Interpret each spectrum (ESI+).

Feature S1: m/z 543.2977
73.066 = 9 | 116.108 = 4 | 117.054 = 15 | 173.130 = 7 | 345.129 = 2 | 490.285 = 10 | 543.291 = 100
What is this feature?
Tentative composition C29H44NaO8+. This ion alone may not settle the call. Observed at 11.4 min.

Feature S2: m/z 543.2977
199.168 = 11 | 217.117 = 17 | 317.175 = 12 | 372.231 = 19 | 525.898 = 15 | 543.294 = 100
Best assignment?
Ion formula C29H44NaO8+; adduct and structure open. This ion alone may not settle the call. Observed at 10.8 min.

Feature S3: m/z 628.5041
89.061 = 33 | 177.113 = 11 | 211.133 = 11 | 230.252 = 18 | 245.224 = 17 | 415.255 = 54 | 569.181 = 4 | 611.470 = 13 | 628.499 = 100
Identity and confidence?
Tentatively CCCCCCCCCCCCCCOCCOCCOCCOCCOCCOCCOCCOCCOCCO or a related isomer (C32H66O10, [M+NH4]+). Estimated probability 0.53. Observed at 10.7 min.
Peak formulas, by exact mass: 177.113: C8H17O4+; 211.133: C12H19O3+; 415.255: C18H39O10+; 611.470: C32H67O10+ (loss of NH3); 628.499: precursor
Candidates for C32H66O10 [M+NH4]+, with the chance of each: CCCCCCCCCCCCCCOCCOCCOCCOCCOCCOCCOCCOCCOCCO (0.53); not listed (0.47)

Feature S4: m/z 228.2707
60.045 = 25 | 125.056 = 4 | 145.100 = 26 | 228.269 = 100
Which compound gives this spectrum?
Tentative composition C15H34N+. Observed at 11.0 min.

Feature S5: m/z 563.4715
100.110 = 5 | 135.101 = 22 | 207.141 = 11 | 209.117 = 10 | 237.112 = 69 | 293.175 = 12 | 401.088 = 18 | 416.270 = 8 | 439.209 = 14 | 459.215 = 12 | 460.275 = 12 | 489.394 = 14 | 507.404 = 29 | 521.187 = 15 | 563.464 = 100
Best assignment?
Losses from the precursor: C4H8 to 507.404. Small ions: 135.101 C6H15O3+. Tentative formulas, best first: C35H63O5+, score 0.33. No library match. Observed at 11.1 min.

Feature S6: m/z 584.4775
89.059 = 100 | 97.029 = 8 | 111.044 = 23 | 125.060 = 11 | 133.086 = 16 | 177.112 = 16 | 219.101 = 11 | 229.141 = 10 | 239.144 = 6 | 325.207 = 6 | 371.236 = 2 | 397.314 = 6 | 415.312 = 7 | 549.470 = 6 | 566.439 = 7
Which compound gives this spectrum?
C30H66NO9+; most likely C30H62O9 as [M+NH4]+. No structure assigned. Estimated probability 0.74. Observed at 11.6 min.
Peak formulas, by exact mass: 89.059: C4H9O2+; 97.029: C5H5O2+; 111.044: C6H7O2+; 125.060: C7H9O2+; 133.086: C6H13O3+; 177.112: C8H17O4+; 219.101: C13H15O3+; 239.144: C17H19O+
Candidates for C30H62O9 [M+NH4]+, with the chance of each: CCCCCCCCCCCCCCOCCOCCOCCOCCOCCOCCOCCOCCO (0.38); not listed (0.62)

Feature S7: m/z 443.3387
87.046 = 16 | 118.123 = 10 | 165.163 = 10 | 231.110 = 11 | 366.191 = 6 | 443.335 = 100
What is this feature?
Tentative composition C23H48NaO6+. This ion alone may not settle the call. Observed at 11.0 min.

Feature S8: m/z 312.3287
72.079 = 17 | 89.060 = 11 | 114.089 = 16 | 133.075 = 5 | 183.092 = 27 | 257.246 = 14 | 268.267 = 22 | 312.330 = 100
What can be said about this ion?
Small ions: 89.060 C4H9O2+. Formula: undetermined. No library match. Observed at 11.2 min.

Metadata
Mass spectrometer: 6560 Q-TOF LC/MS
Study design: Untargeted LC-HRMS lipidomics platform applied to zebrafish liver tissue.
Run type: pooled QC
Dataset: Lipidomics of zebrafish liver tissues
